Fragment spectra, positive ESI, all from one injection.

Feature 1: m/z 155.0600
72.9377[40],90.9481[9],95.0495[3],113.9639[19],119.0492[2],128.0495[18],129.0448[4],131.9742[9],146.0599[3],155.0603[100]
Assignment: Ion formula C10H7N2+; adduct and structure open. Possibly formed in the source. RT 6.7 min.

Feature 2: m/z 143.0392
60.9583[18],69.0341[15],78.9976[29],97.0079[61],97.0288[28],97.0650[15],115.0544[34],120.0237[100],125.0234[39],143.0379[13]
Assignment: Low-mass fragments fit 97.0650 C6H9O+, 69.0341 C4H5O+. RT 6.7 min.

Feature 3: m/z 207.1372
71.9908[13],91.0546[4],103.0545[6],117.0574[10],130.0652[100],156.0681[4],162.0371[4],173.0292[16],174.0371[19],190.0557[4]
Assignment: Ion formula C13H19O2+; adduct and structure open. A better scan would help confirm this. Much of the strong signal is not assigned to this ion. RT 6.7 min.

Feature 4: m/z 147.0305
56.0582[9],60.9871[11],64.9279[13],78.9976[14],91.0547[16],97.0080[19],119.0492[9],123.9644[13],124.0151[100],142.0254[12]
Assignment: Not annotated. RT 6.8 min.

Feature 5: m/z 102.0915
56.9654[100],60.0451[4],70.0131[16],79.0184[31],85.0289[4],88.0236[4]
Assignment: Tentative composition C5H12NO+. This ion alone may not settle the call. Much of the strong signal is not assigned to this ion. RT 6.8 min.

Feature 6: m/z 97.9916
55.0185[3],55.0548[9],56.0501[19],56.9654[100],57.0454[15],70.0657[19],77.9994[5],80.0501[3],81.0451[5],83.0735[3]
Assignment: No annotation. RT 6.8 min.

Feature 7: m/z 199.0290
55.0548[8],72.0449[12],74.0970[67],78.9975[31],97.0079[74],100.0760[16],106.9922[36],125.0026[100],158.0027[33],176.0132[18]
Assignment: Low-mass fragments fit 72.0449 C3H6NO+, 55.0548 C4H7+. RT 6.8 min.

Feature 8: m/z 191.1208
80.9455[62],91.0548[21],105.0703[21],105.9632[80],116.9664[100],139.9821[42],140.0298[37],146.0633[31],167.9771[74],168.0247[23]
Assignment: Mass differences fit C2H7N to 146.0633. RT 6.8 min.

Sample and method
Organism or sample type: Arabidopsis thaliana
MS platform: Q Exactive
This injection: method: C18 reverse phase, positive ESI, Q Exactive; genotype: sulfotransferase 2a mutant; extract: methanol-water (1:1); setting: far-red enriched light; time: 6 h after wounding; material: leaves; treatment: wounding
Dataset: Athaliana WT mutant 0-6h positive mode
MassIVE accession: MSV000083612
